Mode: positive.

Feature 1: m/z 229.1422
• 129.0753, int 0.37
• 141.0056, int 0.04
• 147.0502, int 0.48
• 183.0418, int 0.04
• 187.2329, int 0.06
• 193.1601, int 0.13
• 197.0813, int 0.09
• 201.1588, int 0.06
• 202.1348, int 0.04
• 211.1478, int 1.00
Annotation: The ion is C12H21O4+. This scan alone may not settle the call. Some main peaks are unassigned, so the spectrum may be mixed. Retention 10.7 min.

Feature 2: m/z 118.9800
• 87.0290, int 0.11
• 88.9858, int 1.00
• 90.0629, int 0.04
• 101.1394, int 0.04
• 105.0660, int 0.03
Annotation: Likely inorganic or metal-containing ion. This scan alone may not settle the call. Retention 10.7 min.

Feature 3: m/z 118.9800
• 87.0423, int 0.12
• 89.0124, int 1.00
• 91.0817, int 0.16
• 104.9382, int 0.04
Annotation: Likely inorganic or metal-containing ion. This scan alone may not settle the call. Retention 10.7 min.

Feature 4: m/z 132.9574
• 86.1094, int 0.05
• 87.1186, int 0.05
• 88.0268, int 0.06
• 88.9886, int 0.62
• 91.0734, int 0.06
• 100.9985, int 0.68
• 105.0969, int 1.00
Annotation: Likely inorganic or metal-containing ion. This scan alone may not settle the call. Retention 10.7 min.

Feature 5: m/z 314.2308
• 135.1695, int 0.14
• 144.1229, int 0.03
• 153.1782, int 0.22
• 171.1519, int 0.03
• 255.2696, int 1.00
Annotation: Best ion formula, uncertain: C17H32NO4+. This scan alone may not settle the call. Some main peaks are unassigned, so the spectrum may be mixed. Retention 10.7 min.

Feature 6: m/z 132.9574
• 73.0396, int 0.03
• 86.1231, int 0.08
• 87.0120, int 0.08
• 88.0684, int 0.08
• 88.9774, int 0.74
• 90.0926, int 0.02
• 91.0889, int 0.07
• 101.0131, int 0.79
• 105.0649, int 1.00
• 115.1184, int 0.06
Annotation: Likely inorganic or metal-containing ion. This scan alone may not settle the call. Retention 10.7 min.

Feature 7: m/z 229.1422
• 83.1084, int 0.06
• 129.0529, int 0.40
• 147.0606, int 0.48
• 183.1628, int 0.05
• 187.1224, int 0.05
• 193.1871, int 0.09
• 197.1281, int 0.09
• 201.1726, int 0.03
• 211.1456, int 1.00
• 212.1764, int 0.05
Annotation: The ion is C12H21O4+. This scan alone may not settle the call. Some main peaks are unassigned, so the spectrum may be mixed. Retention 10.7 min.

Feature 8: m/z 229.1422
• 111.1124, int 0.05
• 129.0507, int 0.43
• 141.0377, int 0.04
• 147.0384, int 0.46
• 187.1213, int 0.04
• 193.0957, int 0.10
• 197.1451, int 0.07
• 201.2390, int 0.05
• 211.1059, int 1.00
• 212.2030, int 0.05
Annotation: Best ion formula, uncertain: C12H21O4+. This scan alone may not settle the call. Some main peaks are unassigned, so the spectrum may be mixed. Retention 10.7 min.

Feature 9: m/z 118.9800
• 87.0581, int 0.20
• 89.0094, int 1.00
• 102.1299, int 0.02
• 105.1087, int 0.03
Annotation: Likely inorganic or metal-containing ion. This scan alone may not settle the call. Retention 10.7 min.

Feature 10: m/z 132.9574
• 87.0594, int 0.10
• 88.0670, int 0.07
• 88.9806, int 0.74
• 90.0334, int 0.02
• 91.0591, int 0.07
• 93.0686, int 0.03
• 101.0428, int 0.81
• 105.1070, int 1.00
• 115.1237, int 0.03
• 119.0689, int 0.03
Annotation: Likely inorganic or metal-containing ion. This scan alone may not settle the call. Retention 10.7 min.

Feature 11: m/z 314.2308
• 135.1542, int 0.11
• 144.1137, int 0.02
• 153.1426, int 0.21
• 171.1583, int 0.02
• 255.1977, int 1.00 C15H27O3+
Annotation: Best ion formula, uncertain: C17H32NO4+. This scan alone may not settle the call. Retention 10.7 min.

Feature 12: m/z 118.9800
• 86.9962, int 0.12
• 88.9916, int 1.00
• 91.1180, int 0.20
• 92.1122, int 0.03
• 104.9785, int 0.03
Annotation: Likely inorganic or metal-containing ion. This scan alone may not settle the call. Retention 10.7 min.

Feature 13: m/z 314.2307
• 135.1287, int 0.12
• 144.1118, int 0.03
• 153.1055, int 0.20
• 171.0856, int 0.02
• 255.1973, int 1.00 C15H27O3+
Annotation: Best ion formula, uncertain: C17H32NO4+. This scan alone may not settle the call. Retention 10.7 min.

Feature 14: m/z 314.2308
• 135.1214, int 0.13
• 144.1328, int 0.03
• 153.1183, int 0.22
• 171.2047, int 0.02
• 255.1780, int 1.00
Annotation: Best ion formula, uncertain: C17H32NO4+. This scan alone may not settle the call. Some main peaks are unassigned, so the spectrum may be mixed. Retention 10.7 min.

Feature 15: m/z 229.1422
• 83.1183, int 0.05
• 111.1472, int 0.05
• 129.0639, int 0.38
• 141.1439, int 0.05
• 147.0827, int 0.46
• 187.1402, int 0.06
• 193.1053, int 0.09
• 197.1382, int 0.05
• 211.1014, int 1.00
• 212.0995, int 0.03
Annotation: Best ion formula, uncertain: C12H21O4+. This scan alone may not settle the call. Some main peaks are unassigned, so the spectrum may be mixed. Retention 10.7 min.

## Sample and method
Organism: Homo sapiens
Acquired on: LTQ Orbitrap Velos (Thermo Scientific)
Sample: material: maternal plasma
Data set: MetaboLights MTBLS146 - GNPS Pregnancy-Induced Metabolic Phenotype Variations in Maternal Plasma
